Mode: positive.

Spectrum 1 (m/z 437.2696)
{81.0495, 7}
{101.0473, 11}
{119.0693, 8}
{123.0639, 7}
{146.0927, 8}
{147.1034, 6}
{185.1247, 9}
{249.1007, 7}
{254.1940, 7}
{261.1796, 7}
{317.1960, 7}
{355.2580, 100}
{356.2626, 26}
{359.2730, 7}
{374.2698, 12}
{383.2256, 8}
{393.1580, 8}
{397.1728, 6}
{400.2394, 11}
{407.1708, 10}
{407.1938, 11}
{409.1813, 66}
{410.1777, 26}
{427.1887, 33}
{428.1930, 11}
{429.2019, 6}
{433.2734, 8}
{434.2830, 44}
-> Low-mass fragments fit 119.0693 C5H11O3+. No formula scored well. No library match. Retention 4.7 min.

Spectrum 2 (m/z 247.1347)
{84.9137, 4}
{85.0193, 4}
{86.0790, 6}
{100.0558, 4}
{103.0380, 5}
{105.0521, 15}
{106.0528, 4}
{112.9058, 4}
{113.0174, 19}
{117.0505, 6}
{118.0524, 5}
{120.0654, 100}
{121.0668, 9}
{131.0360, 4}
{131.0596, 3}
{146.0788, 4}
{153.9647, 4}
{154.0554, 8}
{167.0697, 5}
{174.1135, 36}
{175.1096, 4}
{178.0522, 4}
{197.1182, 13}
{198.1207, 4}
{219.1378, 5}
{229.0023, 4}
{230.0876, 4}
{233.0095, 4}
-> No formula scored well. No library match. Retention 3.0 min.

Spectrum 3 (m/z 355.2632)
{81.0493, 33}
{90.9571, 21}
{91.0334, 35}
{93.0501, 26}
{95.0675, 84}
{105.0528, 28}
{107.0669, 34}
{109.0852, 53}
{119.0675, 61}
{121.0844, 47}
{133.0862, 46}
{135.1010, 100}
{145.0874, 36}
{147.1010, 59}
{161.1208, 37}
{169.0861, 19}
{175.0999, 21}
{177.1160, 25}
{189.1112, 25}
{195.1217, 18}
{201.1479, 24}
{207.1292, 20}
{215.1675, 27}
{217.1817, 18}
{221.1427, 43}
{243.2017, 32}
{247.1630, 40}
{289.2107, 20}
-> The ion is C24H35O2+. This scan alone may not settle the call. Much of the strong signal is not assigned to this ion. Retention 6.0 min.

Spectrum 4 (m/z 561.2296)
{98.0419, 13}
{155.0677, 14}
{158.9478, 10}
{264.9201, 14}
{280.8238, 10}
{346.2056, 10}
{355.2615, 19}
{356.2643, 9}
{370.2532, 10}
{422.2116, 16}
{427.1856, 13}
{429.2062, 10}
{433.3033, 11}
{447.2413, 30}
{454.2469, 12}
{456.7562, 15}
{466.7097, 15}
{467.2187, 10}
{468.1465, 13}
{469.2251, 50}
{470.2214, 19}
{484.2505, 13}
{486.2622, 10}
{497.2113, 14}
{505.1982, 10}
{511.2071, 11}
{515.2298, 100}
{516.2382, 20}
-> Tentative composition C29H37O11+. This scan alone may not settle the call. Retention 4.8 min.

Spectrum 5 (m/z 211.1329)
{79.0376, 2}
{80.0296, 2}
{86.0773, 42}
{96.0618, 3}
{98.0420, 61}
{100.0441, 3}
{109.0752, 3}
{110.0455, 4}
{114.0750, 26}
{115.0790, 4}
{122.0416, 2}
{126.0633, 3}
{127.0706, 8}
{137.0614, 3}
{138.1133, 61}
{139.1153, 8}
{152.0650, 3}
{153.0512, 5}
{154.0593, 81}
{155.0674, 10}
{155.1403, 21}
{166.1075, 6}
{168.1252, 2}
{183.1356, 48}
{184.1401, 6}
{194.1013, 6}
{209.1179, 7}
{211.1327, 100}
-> Tentative composition C12H19O3+. Another ion of the same compound would help confirm this. Much of the strong signal is not assigned to this ion. Retention 2.7 min.

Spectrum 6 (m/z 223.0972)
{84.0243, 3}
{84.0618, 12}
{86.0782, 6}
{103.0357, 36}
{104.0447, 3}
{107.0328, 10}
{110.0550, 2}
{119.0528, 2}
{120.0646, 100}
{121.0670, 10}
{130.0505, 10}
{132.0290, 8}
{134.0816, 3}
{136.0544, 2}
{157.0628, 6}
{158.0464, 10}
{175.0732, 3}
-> No formula scored well. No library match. Retention 1.4 min.

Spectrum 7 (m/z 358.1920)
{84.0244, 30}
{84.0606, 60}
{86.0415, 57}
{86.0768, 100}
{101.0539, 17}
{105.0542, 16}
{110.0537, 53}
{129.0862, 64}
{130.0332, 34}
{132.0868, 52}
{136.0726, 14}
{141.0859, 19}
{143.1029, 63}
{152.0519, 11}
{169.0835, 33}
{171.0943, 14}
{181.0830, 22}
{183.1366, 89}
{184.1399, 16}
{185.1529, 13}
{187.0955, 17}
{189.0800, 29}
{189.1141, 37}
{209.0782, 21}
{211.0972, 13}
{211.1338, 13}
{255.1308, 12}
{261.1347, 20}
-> Low-mass fragments fit 105.0542 C4H9O3+. No formula scored well. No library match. Retention 1.3 min.

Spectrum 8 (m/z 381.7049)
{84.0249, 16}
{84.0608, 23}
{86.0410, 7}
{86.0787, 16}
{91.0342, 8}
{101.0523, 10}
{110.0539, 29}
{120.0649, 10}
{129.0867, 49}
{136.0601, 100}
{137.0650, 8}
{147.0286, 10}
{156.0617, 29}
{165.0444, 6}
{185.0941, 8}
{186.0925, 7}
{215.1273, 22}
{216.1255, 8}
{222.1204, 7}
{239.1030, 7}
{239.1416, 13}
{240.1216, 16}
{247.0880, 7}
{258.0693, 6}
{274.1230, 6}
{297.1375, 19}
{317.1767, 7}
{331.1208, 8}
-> Low-mass fragments fit 120.0649 C4H10NO3+. No formula scored well. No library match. Retention 1.5 min.

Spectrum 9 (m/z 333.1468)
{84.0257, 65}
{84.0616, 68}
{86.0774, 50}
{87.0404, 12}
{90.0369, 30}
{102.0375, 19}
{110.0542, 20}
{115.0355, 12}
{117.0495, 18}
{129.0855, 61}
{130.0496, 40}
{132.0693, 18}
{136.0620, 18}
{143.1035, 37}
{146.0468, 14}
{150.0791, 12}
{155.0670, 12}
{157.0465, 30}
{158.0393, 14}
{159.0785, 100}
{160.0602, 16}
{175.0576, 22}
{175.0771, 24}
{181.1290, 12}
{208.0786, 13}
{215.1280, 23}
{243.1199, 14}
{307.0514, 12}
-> Low-mass fragments fit 130.0496 C5H8NO3+. No formula scored well. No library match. Retention 1.5 min.

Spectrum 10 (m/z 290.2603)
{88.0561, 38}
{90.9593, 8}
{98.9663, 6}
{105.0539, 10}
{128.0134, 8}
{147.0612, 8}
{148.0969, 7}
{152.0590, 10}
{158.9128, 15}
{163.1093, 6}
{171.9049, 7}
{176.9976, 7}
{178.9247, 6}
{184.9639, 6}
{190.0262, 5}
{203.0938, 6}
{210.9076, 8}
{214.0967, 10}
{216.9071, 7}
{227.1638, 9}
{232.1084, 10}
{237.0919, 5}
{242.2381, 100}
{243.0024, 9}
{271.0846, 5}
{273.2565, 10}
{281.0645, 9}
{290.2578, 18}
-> No formula scored well. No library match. Retention 4.3 min.

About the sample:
Instrument: maXis
Strain: Lactobacillus gasseri EX336960VC07
Time: 72 h anaerobic incubation
Extract: methanol
Method: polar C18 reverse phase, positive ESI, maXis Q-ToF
Run type: medium control
Medium: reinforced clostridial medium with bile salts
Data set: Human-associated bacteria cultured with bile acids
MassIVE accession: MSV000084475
